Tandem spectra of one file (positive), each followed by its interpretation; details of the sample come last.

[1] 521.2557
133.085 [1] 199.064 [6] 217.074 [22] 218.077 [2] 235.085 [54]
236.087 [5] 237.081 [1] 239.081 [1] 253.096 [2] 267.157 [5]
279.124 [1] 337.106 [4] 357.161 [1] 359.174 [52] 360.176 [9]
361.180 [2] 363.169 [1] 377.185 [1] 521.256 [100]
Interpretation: Best ion formula, uncertain: C22H42NaO12+. Another ion of the same compound would help confirm this. Some main peaks are unassigned, so the spectrum may be mixed. Retention time: 3.1 min.

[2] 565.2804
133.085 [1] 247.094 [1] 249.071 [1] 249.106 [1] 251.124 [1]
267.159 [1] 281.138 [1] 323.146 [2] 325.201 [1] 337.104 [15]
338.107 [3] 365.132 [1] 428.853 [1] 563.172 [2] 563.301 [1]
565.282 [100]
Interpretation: The ion is C24H46NaO13+. Another ion of the same compound would help confirm this. Retention time: 3.2 min.

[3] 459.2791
87.044 [6] [C4H7O2+] 89.060 [100] [C4H9O2+ (*CCOCCO)] 90.061 [5] 102.093 [5] 133.086 [75] [C6H13O3+ (*CCOCCOCCO)]
134.086 [4] 137.055 [4] 149.060 [8] [C9H9O2+] 175.096 [4] [C8H15O4+] 177.111 [19] [C8H17O4+ (*CCOCCOCCOCCO)]
181.049 [8] [C9H9O4+] 189.076 [4] [C8H13O5+] 215.024 [4] 215.060 [4] 217.075 [7]
227.125 [7] [C12H19O4+] 233.075 [8] 235.083 [10] [C9H15O7+] 246.131 [14] 249.111 [9] [C14H17O4+]
253.103 [6] 253.140 [9] 255.120 [5] 285.062 [5] 299.116 [6]
357.154 [6] 403.204 [4] 457.212 [6]
Interpretation: [M+H]+ of C20H42O11, probably decaethylene glycol, OCCOCCOCCOCCOCCOCCOCCOCCOCCOCCO. Confidence 0.81. Retention time: 3.1 min.
Ranked candidates for C20H42O11 [M+H]+: decaethylene glycol, OCCOCCOCCOCCOCCOCCOCCOCCOCCOCCO, p=81%; other, p=19%

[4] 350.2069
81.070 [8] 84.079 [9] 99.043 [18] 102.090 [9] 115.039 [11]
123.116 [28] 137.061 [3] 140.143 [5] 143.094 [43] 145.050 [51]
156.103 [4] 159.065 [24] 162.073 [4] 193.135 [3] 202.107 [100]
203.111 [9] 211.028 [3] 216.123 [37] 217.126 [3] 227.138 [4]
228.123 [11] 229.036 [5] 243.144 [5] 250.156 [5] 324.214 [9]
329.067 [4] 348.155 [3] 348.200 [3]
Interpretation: Fragments with one fitting formula: 140.143 C9H18N+, 84.079 C5H10N+. Tentative formulas, best first: C18H28N3O4+ (score 0.18, explains 84%). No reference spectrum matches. Retention time: 3.2 min.

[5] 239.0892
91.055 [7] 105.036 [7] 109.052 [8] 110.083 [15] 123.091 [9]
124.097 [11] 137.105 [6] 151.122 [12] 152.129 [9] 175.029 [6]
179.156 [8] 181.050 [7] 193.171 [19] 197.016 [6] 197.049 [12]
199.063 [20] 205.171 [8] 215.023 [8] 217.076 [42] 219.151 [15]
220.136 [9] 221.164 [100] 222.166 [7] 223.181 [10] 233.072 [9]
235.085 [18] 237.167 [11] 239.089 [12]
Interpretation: Best ion formula, uncertain: C8H19N2O2S2+. A better scan would help confirm this. Some main peaks are unassigned, so the spectrum may be mixed. Retention time: 3.0 min.

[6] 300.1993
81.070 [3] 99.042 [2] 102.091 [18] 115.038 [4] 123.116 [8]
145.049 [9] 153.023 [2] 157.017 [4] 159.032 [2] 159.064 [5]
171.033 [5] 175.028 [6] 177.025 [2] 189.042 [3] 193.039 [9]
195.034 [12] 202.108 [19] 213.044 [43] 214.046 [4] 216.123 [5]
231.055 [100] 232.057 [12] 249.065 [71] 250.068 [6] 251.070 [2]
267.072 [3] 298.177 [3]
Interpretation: Best ion formula, uncertain: C12H30NO7+. The call may need more than this one scan. Some main peaks are unassigned, so the spectrum may be mixed. Retention time: 3.0 min.

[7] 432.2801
87.044 [8] [C4H7O2+] 89.059 [93] [C4H9O2+ (*CCOCCO)] 90.062 [3] 107.049 [8] [C7H7O+] 107.070 [3]
123.044 [6] [C7H7O2+] 133.086 [100] [C6H13O3+ (*CCOCCOCCO)] 134.088 [5] 155.070 [8] [C8H11O3+] 177.112 [31] [C8H17O4+ (*CCOCCOCCOCCO)]
178.115 [3] 183.065 [10] [C9H11O4+] 193.086 [14] [C11H13O3+] 195.123 [2] 213.043 [3]
221.139 [4] [C10H21O5+ (*CCOCCOCCOCCOCCO)] 231.054 [7] 249.065 [10] 252.158 [3] 283.176 [2]
327.202 [2] 371.224 [3] 415.254 [14] [C18H39O10+ (NH3 lost)]
Interpretation: [M+NH4]+ of C18H38O10, probably Nonaethylene glycol, OCCOCCOCCOCCOCCOCCOCCOCCOCCO. Likely class: Organooxygen compounds. Confidence 0.85. Retention time: 3.0 min.
Ranked candidates for C18H38O10 [M+NH4]+: Nonaethylene glycol, OCCOCCOCCOCCOCCOCCOCCOCCOCCO, p=85%; other, p=15%

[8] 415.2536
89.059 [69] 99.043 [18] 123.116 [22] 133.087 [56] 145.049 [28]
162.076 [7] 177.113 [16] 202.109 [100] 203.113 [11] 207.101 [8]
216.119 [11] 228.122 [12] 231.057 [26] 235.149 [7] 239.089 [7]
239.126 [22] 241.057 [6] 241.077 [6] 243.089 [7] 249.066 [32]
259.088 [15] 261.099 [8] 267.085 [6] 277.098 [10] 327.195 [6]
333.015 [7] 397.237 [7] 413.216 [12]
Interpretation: The ion is C18H39O10+. Some main peaks are unassigned, so the spectrum may be mixed. Retention time: 3.0 min.

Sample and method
Species: Homo sapiens
MS platform: impact
Material: Urine
Method: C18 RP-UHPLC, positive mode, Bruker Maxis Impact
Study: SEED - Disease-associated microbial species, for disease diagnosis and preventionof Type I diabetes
